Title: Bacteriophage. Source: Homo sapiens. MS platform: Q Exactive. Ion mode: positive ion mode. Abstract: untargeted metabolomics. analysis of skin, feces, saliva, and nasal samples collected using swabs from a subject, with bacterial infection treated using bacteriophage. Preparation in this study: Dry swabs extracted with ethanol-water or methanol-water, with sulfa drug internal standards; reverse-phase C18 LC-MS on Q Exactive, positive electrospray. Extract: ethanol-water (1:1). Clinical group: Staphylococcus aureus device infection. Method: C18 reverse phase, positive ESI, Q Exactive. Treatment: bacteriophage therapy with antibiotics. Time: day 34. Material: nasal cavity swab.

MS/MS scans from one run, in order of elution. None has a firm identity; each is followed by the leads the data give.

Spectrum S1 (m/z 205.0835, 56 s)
146.060; 0.250 / 147.042; 0.755 <C7H8NaO2+ (loss of C3H6O)> / 188.071; 0.411 / 205.084; 1.000 <precursor>
Annotation: Best ion formula, uncertain: C10H14NaO3+. Estimated probability 0.81.

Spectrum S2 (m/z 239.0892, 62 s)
71.049; 0.070 <C4H7O+> / 75.879; 0.053 / 89.060; 0.792 <C4H9O2+> / 98.022; 0.068 / 133.086; 0.289 <C6H13O3+> / 179.035; 0.068 / 179.070; 0.089 <C10H11O3+ (loss of H5NaO2)> / 181.084; 0.087 <C8H14NaO3+ (loss of C2H2O2)> / 221.079; 0.140 <C10H14NaO4+ (loss of H2O)> / 239.090; 1.000 <precursor>
Annotation: Likely formula C10H16O5 ([M+Na]+, ion C10H16NaO5+). This scan alone may not settle the call. Estimated probability 0.84.

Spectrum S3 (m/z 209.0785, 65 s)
59.050; 0.205 <C3H7O+> / 71.050; 0.090 <C4H7O+> / 89.060; 0.204 <C4H9O2+> / 95.049; 0.070 <C6H7O+> / 97.065; 0.066 <C6H9O+> / 99.044; 0.156 <C5H7O2+> / 103.075; 0.186 <C5H11O2+> / 107.086; 0.098 <C8H11+> / 109.065; 0.230 <C7H9O+> / 111.034; 0.063 / 121.065; 0.105 <C8H9O+ (loss of CH5NaO3)> / 121.101; 0.071 / 121.840; 0.067 / 123.081; 0.182 <C8H11O+ (loss of CH3NaO3)> / 131.085; 0.078 / 149.060; 0.099 <C9H9O2+ (loss of H5NaO2)> / 149.097; 0.171 / 151.075; 0.240 <C9H11O2+ (loss of H3NaO2)> / 151.112; 0.123 / 163.040; 0.090 / 163.075; 0.079 / 185.928; 0.111 / 191.106; 0.207 / 199.121; 0.082 / 203.938; 0.176 / 209.079; 1.000 <precursor>
Annotation: Best ion formula, uncertain: C9H14NaO4+. Estimated probability 0.77.

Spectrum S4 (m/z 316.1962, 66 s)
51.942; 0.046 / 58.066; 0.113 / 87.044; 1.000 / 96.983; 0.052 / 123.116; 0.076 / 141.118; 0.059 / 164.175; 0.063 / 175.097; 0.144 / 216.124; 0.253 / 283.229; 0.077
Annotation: Low-mass fragments fit 87.044 C4H7O2+. Formula: undetermined. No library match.

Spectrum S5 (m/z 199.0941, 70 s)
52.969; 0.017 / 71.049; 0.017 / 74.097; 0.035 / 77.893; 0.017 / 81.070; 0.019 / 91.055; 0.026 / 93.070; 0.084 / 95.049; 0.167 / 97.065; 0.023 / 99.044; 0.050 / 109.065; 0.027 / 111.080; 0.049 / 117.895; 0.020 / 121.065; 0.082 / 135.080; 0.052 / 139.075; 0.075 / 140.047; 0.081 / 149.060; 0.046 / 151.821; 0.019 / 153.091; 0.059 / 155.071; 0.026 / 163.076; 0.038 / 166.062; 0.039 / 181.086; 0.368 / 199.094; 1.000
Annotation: Best ion formula, uncertain: C8H16NaO4+. Another ion of the same compound would help confirm this.

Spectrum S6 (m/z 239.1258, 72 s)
83.997; 0.041 / 89.060; 0.304 <C4H9O2+> / 111.043; 0.067 <C6H7O2+> / 124.952; 0.065 / 133.086; 0.177 <C6H13O3+> / 158.005; 0.054 / 197.046; 0.073 / 221.080; 0.079 / 239.126; 1.000 <precursor>
Annotation: Likely formula C11H20O4 ([M+Na]+, ion C11H20NaO4+). This scan alone may not settle the call. Estimated probability 0.88.

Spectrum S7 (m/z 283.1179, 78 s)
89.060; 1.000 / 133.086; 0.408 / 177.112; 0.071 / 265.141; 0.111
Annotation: Tentative formulas, best first: C14H19O6+, score 0.69. Top candidate: [M+H]+ of C14H18O6. If C14H19O6+: peaks explained: 133.086 C6H13O3+, 89.060 C4H9O2+. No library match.

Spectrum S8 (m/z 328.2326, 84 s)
89.060; 1.000 <C4H9O2+> / 107.070; 0.042 <C4H11O3+> / 133.086; 0.773 <C6H13O3+> / 177.112; 0.189 <C8H17O4+> / 195.124; 0.048 <C8H19O5+> / 221.139; 0.045 / 239.150; 0.044 <C10H23O6+ (loss of C4H11NO)> / 283.175; 0.917 <C12H27O7+ (loss of C2H7N)> / 328.235; 0.055 <precursor>
Annotation: Tentatively CCOCCOCCOCCOCCOCCOCCO (C14H30O7, [M+NH4]+). Estimated probability 0.63.
Possible structures for C14H30O7 [M+NH4]+ (probability): CCOCCOCCOCCOCCOCCOCCO, p=0.63; not listed, p=0.37
